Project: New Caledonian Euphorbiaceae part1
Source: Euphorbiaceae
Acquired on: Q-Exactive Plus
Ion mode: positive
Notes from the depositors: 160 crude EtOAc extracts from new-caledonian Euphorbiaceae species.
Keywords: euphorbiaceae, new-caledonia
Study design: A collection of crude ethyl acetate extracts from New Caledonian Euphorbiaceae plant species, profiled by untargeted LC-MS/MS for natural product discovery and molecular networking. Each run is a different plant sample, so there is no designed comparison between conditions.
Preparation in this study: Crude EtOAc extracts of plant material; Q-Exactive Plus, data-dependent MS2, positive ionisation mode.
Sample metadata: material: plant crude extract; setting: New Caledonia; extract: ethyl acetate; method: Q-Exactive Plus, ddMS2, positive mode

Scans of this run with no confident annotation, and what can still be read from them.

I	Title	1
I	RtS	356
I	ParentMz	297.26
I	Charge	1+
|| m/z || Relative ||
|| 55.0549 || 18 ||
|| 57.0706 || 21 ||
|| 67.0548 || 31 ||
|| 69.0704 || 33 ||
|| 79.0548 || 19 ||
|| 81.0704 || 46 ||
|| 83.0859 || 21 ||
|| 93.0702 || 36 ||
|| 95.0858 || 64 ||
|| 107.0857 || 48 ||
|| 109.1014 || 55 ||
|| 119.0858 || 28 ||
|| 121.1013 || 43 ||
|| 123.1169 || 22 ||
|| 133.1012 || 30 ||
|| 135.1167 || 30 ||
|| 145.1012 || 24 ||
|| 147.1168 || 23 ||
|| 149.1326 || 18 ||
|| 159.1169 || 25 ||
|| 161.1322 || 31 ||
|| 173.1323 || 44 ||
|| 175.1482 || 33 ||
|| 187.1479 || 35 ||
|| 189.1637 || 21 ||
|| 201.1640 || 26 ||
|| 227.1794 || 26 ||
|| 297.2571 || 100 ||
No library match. No confident formula. Fragments with one fitting formula: 123.1169 C9H15+, 109.1014 C8H13+, 95.0858 C7H11+, 93.0702 C7H9+, 83.0859 C6H11+, 81.0704 C6H9+, 79.0548 C6H7+, 69.0704 C5H9+, 67.0548 C5H7+, 57.0706 C4H9+, 55.0549 C4H7+.

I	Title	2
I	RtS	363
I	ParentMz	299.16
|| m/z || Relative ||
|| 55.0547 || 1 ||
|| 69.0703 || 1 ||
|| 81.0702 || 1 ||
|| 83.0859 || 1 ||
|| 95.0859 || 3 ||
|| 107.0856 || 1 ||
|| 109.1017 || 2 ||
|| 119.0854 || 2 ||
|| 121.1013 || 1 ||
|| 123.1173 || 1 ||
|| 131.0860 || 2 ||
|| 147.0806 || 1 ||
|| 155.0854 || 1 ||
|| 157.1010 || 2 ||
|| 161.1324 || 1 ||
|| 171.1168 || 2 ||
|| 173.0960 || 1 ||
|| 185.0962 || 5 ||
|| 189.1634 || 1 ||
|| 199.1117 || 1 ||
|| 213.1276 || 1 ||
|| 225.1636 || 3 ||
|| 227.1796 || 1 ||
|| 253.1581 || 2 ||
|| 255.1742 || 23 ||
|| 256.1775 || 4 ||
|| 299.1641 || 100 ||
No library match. No confident formula. Fragments with one fitting formula: 171.1168 C13H15+, 157.1010 C12H13+, 131.0860 C10H11+, 119.0854 C9H11+, 109.1017 C8H13+, 95.0859 C7H11+, 83.0859 C6H11+, 81.0702 C6H9+.

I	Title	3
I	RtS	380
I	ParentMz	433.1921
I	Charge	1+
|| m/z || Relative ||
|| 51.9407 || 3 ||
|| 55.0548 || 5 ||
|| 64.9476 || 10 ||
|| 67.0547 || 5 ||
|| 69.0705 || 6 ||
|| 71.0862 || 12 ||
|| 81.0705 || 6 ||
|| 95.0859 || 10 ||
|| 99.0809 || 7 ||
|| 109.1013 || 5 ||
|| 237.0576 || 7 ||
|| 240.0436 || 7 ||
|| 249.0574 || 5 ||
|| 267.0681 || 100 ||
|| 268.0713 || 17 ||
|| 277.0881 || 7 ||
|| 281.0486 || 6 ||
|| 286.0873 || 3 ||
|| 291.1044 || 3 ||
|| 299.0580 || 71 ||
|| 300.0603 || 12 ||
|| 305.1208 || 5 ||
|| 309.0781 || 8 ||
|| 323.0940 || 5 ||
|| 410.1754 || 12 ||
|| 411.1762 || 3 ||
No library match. No confident formula. Fragments with one fitting formula: 109.1013 C8H13+, 99.0809 C6H11O+, 95.0859 C7H11+, 81.0705 C6H9+, 71.0862 C5H11+, 69.0705 C5H9+, 67.0547 C5H7+, 55.0548 C4H7+.

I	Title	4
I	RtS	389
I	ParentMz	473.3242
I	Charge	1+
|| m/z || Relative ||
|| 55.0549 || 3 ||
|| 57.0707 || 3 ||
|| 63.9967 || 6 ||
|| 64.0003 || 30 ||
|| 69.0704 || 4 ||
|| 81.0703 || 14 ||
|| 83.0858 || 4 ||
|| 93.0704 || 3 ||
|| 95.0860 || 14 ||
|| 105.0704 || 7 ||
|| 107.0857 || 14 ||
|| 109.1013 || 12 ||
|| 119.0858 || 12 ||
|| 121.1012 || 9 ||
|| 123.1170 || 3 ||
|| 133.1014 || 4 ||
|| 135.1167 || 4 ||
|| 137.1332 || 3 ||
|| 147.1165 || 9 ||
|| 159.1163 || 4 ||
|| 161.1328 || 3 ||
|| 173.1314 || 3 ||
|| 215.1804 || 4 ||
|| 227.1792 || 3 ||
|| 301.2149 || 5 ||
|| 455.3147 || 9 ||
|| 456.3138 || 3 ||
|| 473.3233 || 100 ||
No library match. No confident formula. Fragments with one fitting formula: 161.1328 C12H17+, 147.1165 C11H15+, 137.1332 C10H17+, 135.1167 C10H15+, 123.1170 C9H15+, 119.0858 C9H11+, 109.1013 C8H13+, 107.0857 C8H11+, 105.0704 C8H9+, 95.0860 C7H11+, 93.0704 C7H9+, 83.0858 C6H11+, 81.0703 C6H9+, 69.0704 C5H9+, 55.0549 C4H7+.

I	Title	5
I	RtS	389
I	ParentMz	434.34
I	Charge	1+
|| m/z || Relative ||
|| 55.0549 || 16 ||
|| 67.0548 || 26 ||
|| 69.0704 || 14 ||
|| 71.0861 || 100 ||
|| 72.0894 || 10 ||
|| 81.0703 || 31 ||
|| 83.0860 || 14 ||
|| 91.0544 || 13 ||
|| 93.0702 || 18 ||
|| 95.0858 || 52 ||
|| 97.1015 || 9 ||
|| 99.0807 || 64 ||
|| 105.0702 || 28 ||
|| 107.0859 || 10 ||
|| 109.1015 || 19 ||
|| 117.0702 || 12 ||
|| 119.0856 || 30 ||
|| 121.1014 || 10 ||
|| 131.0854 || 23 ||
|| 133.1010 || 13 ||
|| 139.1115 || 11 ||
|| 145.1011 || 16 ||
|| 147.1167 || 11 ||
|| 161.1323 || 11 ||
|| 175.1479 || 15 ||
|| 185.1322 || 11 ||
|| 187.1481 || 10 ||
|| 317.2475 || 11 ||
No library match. No confident formula. Fragments with one fitting formula: 161.1323 C12H17+, 147.1167 C11H15+, 145.1011 C11H13+, 131.0854 C10H11+, 119.0856 C9H11+, 117.0702 C9H9+, 109.1015 C8H13+, 107.0859 C8H11+, 105.0702 C8H9+, 99.0807 C6H11O+, 97.1015 C7H13+, 95.0858 C7H11+, 93.0702 C7H9+, 91.0544 C7H7+, 83.0860 C6H11+, 81.0703 C6H9+, 71.0861 C5H11+, 69.0704 C5H9+, 67.0548 C5H7+, 55.0549 C4H7+.

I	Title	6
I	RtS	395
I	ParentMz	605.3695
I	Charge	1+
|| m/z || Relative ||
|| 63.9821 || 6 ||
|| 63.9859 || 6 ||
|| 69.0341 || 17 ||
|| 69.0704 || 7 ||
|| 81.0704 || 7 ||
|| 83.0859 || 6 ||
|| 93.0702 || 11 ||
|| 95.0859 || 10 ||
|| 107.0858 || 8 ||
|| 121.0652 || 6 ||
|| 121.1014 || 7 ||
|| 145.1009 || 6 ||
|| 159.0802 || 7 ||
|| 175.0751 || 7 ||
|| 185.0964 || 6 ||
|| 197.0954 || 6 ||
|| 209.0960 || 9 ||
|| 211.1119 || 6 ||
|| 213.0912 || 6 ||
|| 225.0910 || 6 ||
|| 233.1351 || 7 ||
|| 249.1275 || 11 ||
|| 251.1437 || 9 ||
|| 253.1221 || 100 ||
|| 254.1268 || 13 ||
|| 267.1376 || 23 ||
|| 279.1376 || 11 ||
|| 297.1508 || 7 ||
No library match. No confident formula. Fragments with one fitting formula: 145.1009 C11H13+, 121.0652 C8H9O+, 107.0858 C8H11+, 95.0859 C7H11+, 93.0702 C7H9+, 83.0859 C6H11+, 81.0704 C6H9+, 69.0704 C5H9+, 69.0341 C4H5O+.

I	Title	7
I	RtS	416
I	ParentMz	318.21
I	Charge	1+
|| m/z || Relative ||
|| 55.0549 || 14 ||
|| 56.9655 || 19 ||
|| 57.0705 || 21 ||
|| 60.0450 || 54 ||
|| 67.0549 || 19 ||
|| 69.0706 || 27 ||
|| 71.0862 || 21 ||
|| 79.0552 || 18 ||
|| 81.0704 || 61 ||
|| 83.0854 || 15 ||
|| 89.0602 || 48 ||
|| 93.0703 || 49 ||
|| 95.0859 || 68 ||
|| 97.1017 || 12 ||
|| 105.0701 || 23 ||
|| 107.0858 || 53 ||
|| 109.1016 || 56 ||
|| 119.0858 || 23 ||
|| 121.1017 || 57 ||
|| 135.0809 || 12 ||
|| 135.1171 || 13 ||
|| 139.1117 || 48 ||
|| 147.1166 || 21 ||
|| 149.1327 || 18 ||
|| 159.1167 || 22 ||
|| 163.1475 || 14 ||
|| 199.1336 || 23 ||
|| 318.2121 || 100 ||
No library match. No confident formula. Fragments with one fitting formula: 139.1117 C9H15O+, 109.1016 C8H13+, 107.0858 C8H11+, 105.0701 C8H9+, 97.1017 C7H13+, 95.0859 C7H11+, 93.0703 C7H9+, 89.0602 C4H9O2+, 83.0854 C6H11+, 81.0704 C6H9+, 71.0862 C5H11+, 69.0706 C5H9+, 67.0549 C5H7+, 60.0450 C2H6NO+, 57.0705 C4H9+, 55.0549 C4H7+.

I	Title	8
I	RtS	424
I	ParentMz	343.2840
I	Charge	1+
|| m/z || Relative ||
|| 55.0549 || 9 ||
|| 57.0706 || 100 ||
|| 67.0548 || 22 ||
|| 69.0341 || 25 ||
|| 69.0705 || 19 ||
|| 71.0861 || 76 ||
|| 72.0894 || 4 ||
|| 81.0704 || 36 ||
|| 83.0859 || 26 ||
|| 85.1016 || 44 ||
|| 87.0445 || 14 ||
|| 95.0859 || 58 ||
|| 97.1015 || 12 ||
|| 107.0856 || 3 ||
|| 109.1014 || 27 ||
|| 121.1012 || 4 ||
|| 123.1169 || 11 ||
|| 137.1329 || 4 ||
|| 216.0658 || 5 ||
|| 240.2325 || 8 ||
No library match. No confident formula. Fragments with one fitting formula: 123.1169 C9H15+, 109.1014 C8H13+, 97.1015 C7H13+, 95.0859 C7H11+, 87.0445 C4H7O2+, 85.1016 C6H13+, 83.0859 C6H11+, 81.0704 C6H9+, 71.0861 C5H11+, 69.0705 C5H9+, 69.0341 C4H5O+, 67.0548 C5H7+, 55.0549 C4H7+.
